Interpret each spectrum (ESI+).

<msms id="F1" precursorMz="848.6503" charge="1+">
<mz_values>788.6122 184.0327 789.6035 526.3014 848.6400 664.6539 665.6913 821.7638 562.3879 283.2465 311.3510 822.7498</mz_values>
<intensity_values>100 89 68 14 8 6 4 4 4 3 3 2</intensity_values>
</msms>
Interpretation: Best ion formula, uncertain: C50H91NO7P+. A better scan would help confirm this. Elutes at 22.7 min.

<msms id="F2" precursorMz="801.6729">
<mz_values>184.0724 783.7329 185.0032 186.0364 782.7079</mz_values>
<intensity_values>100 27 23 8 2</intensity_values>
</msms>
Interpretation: Probably SM 41:2;O2, C46H91N2O6P, as [M+H]+. What was isolated is the M+2 isotope of that ion. Elutes at 22.4 min.

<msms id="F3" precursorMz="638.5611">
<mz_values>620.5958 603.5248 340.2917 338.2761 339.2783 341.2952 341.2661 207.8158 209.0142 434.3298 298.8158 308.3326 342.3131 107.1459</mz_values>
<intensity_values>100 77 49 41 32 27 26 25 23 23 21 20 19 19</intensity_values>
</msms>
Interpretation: Best ion formula, uncertain: C39H74NO5+. What was isolated is the M+2 isotope of that ion. Elutes at 22.3 min.

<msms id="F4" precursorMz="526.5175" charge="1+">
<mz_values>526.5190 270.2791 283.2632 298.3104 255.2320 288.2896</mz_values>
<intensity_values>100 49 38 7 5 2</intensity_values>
<label>"precursor" "C17H36NO+" "C18H35O2+" "C19H40NO+" "C16H31O2+" "C17H38NO2+"</label>
</msms>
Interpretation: Composition C33H68NO3+; not identified further. A better scan would help confirm this. Elutes at 22.7 min.

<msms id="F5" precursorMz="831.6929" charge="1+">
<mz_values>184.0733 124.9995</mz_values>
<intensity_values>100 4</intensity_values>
<label>"C5H15NO4P+" ""</label>
</msms>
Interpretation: Ion C47H96N2O7P+, likely [M+H]+ of C47H95N2O7P; structure open. Elutes at 22.3 min.

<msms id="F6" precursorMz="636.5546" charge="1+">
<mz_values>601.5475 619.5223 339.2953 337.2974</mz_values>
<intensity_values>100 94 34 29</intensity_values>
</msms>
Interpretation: Best ion formula, uncertain: C39H74NO5+. Elutes at 22.3 min.

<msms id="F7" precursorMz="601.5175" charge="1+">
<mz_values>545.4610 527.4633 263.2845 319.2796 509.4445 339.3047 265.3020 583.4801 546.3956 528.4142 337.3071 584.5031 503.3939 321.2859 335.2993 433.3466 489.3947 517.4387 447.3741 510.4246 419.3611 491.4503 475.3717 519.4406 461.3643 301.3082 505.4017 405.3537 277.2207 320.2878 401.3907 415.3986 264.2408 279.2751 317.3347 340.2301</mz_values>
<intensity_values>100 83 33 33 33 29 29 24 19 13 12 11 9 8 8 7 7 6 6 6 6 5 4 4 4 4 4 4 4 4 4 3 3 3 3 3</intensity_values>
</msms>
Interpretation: Best ion formula, uncertain: C39H69O4+. A better scan would help confirm this. Elutes at 22.3 min.

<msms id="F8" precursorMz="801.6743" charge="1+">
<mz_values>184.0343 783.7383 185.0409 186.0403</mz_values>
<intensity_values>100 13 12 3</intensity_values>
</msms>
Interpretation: Best ion formula, uncertain: C46H92N2O6P+. What was isolated is the M+2 isotope of that ion. Elutes at 22.8 min.

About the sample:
Organism: Homo sapiens
Study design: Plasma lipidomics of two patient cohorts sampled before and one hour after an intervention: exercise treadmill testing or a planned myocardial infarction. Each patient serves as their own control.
Method: LC-MS positive mode, Orbitrap Velos, CSH column
Material: plasma
Extract: modified Folch chloroform/methanol
Study: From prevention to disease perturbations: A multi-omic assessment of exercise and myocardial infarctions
